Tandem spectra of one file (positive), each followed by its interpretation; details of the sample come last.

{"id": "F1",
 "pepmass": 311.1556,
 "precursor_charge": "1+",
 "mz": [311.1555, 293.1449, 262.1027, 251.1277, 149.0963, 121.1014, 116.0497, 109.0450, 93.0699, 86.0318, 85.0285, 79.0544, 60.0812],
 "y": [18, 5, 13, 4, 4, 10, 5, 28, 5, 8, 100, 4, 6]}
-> Ion formula C19H20FN2O+; adduct and structure open. Much of the strong signal is not assigned to this ion. RT 206 s.

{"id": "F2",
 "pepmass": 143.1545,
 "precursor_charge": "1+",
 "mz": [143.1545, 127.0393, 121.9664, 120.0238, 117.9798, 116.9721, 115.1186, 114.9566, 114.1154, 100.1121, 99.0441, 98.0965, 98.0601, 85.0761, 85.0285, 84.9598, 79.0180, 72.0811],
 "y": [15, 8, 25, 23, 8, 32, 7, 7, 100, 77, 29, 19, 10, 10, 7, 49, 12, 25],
 "label": ["C8H19N2+ (precursor)", "", "", "", "", "", "", "", "", "C6H14N+ (loss of C2H5N)", "", "C6H12N+ (loss of C2H7N)", "", "C4H9N2+ (loss of C4H10)", "", "", "", "C4H10N+ (loss of C4H9N)"]}
-> Likely formula C8H18N2 ([M+H]+, ion C8H19N2+). (p = 0.85). RT 207 s.

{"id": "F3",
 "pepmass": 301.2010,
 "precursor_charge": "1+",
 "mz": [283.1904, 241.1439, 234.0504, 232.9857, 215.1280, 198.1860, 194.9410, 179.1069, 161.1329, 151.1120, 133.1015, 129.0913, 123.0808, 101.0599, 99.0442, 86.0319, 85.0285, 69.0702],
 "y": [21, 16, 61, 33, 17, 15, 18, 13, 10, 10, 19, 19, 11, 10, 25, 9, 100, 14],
 "label": ["C16H27O4+ (loss of H2O)", "C13H21O4+ (loss of C3H8O)", "", "", "C11H19O4+ (loss of C5H10O)", "", "", "", "C12H17+", "C10H15O+", "C10H13+", "C7H13O2+", "C8H11O+", "C5H9O2+", "C5H7O2+", "", "C4H5O2+", "C5H9+"]}
-> Ion formula probably C16H29O5+. (p = 0.69). RT 207 s.

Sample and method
Organism or sample type: Homo sapiens
Instrument: Q Exactive
Study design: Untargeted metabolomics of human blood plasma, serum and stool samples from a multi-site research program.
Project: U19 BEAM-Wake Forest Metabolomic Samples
Tags: Serum, Plasma, Fecal
